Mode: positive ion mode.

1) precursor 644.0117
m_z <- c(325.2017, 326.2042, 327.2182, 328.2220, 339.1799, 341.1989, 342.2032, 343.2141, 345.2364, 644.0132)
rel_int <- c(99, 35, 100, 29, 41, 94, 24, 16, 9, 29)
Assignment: Likely inorganic or metal-containing ion. A better scan would help confirm this. RT = 0.2 min

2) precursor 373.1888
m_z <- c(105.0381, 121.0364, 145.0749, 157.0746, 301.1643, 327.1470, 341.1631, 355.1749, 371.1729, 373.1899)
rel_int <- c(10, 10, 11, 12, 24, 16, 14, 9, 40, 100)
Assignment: Precursor loses C2H6O to 327.1470. No formula scored well. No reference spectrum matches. RT = 1.9 min

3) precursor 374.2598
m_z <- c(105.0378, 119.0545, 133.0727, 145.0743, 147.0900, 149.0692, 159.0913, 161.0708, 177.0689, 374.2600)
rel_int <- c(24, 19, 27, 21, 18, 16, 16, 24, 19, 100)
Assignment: No formula scored well. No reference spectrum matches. RT = 1.8 min

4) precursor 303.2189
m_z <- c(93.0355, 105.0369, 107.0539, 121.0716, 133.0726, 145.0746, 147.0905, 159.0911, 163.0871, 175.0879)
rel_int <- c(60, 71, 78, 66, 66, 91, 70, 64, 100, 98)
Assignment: No formula scored well. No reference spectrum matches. RT = 1.8 min

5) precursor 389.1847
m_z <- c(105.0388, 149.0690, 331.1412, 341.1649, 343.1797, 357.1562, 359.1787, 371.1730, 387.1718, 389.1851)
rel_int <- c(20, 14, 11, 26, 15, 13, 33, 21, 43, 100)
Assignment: Best ion formula, uncertain: C19H26ClN6O+. A better scan would help confirm this. RT = 1.5 min

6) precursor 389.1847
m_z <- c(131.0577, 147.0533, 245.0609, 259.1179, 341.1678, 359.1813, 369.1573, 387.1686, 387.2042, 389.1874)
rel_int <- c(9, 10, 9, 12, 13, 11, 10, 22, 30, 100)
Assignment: No formula scored well. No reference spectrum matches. RT = 2.1 min

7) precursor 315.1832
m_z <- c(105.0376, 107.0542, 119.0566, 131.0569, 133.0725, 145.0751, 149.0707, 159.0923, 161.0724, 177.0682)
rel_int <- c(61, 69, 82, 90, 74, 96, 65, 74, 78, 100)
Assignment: No formula scored well. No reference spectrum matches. RT = 2.4 min

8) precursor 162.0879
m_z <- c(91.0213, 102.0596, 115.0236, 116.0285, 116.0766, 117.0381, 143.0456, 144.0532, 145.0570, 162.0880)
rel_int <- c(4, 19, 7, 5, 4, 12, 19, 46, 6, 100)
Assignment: No formula scored well. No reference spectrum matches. RT = 0.3 min

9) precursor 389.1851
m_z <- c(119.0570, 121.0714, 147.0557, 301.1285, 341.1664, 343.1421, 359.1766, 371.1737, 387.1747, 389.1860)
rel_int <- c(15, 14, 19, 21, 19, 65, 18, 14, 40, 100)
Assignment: Precursor loses H2O to 371.1737, C2H6O to 343.1421. No formula scored well. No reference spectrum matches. RT = 0.8 min

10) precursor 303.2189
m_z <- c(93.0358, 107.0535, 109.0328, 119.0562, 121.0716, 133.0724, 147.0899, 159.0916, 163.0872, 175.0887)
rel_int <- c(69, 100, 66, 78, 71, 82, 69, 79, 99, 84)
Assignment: No formula scored well. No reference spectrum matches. RT = 1.3 min

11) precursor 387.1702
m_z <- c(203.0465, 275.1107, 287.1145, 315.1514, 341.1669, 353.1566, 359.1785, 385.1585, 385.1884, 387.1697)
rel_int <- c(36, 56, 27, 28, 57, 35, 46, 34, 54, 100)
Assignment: No formula scored well. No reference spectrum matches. RT = 2.3 min

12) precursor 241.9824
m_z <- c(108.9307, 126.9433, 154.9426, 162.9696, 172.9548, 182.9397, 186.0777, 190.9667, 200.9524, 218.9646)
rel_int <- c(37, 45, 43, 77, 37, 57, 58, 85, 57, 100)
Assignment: Likely inorganic or metal-containing ion. RT = 0.2 min

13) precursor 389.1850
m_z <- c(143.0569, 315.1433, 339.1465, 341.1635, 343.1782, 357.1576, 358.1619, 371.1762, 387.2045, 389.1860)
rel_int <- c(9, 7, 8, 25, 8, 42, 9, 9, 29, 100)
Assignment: Precursor loses CH4O to 357.1576, CH2O2 to 343.1782. No formula scored well. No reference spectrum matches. RT = 2.8 min

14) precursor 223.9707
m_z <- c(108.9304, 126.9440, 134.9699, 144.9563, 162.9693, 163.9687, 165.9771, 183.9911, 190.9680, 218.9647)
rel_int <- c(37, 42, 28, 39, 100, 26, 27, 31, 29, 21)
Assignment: Likely inorganic or metal-containing ion. RT = 0.2 min

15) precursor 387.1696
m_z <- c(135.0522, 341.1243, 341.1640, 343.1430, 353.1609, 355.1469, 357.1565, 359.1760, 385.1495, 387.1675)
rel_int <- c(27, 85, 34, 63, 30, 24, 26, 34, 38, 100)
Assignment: Precursor loses CH2O2 to 341.1640. No formula scored well. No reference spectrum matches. RT = 0.9 min

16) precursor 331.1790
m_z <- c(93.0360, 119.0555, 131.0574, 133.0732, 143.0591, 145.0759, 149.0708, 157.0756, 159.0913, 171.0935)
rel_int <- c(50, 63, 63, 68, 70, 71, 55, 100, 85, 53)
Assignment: Low-mass fragments fit 157.0756 C10H9N2+. Formula candidates: C15H28N2O4P+ (score 0.09, explains 53%). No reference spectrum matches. RT = 2.3 min

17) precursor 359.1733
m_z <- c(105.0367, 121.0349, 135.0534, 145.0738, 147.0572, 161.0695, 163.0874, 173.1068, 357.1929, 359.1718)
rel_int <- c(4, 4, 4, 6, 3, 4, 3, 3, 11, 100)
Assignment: No formula scored well. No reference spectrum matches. RT = 1.5 min

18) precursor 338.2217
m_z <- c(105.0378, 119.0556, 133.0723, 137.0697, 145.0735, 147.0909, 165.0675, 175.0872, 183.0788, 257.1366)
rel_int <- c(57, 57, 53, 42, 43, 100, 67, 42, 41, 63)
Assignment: No formula scored well. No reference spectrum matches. RT = 2.5 min

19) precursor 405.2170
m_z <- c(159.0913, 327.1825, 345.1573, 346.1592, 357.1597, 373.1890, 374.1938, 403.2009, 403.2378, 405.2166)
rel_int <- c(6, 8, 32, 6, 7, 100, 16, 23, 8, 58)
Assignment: Precursor loses CH4O to 373.1890. No formula scored well. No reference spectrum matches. RT = 2.8 min

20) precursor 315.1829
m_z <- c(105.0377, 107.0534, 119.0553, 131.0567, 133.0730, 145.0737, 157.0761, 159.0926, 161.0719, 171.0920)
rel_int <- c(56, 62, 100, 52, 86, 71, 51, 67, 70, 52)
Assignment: Low-mass fragments fit 171.0920 C11H11N2+, 157.0761 C10H9N2+. No formula scored well. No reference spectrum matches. RT = 1.6 min

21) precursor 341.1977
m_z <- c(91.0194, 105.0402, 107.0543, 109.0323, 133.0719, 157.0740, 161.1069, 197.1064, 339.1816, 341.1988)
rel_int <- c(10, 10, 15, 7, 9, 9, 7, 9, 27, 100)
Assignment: Low-mass fragments fit 161.1069 C10H13N2+. No formula scored well. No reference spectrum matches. RT = 2.3 min

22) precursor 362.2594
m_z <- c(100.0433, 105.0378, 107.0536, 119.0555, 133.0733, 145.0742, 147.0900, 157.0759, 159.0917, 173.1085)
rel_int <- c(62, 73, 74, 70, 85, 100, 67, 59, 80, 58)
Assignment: Low-mass fragments fit 157.0759 C10H9N2+. No formula scored well. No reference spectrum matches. RT = 2.8 min

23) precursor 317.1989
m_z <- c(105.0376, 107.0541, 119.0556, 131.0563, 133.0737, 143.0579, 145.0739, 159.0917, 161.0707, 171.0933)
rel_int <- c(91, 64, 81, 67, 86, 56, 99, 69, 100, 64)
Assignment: No formula scored well. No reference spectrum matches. RT = 2.3 min

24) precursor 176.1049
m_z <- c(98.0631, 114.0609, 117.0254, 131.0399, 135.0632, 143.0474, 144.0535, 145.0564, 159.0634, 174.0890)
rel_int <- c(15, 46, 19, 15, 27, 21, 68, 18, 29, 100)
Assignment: No formula scored well. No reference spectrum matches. RT = 0.3 min

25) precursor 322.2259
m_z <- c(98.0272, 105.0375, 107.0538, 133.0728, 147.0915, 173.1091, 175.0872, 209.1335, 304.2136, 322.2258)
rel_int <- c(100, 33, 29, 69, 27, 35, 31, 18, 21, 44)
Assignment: No formula scored well. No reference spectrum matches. RT = 0.6 min

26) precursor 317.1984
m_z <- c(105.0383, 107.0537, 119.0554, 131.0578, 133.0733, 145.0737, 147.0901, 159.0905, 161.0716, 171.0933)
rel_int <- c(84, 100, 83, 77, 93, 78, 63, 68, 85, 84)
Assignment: No formula scored well. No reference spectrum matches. RT = 1.7 min

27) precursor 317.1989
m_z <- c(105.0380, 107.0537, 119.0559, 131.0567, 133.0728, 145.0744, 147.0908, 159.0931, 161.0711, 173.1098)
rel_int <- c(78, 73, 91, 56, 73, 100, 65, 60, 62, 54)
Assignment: No formula scored well. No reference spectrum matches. RT = 1.0 min

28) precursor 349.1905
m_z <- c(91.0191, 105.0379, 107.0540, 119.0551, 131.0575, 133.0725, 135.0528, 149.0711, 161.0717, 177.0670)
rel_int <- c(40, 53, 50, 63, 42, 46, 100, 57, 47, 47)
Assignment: No formula scored well. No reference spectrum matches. RT = 2.4 min

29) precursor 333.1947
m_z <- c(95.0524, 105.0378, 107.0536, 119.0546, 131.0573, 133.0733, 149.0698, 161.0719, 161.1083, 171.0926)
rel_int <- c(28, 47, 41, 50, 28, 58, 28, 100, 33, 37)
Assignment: No formula scored well. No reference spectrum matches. RT = 1.5 min

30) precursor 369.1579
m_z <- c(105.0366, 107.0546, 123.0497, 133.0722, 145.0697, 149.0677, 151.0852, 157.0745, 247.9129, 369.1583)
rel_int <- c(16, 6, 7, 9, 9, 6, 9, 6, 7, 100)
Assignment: No formula scored well. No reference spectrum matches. RT = 1.8 min

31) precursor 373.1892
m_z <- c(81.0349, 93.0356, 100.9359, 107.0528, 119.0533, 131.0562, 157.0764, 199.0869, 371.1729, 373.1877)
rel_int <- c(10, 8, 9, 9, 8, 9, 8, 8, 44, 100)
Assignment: Low-mass fragments fit 157.0764 C10H9N2+. No formula scored well. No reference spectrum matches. RT = 1.5 min

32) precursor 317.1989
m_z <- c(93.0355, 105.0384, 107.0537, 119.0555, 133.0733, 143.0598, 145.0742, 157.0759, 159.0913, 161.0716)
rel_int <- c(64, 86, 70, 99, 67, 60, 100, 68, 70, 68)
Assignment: Low-mass fragments fit 157.0759 C10H9N2+, 143.0598 C9H7N2+. No formula scored well. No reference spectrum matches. RT = 0.5 min

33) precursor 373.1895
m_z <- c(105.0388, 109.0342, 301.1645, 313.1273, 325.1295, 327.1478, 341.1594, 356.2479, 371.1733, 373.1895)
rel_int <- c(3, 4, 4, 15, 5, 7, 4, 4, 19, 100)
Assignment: Precursor loses C2H6O to 327.1478. No formula scored well. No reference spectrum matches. RT = 2.8 min

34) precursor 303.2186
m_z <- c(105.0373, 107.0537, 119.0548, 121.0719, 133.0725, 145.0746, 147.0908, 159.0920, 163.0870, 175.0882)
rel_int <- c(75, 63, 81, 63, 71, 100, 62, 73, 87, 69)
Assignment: No formula scored well. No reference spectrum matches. RT = 2.6 min

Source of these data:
Source: Sarcophyton glaucum
Mass spectrometer: maXis
Run details: extract: dichloromethane-methanol (1:1); latitude and longitude as deposited: 7.21 N, 134.38 E; method: C18 reverse phase, ESI positive, maXis; material: soft coral tissue, dried; genotype: clade D
Project: Sarcophyton coral samples from Palau
Keywords: coral
Repository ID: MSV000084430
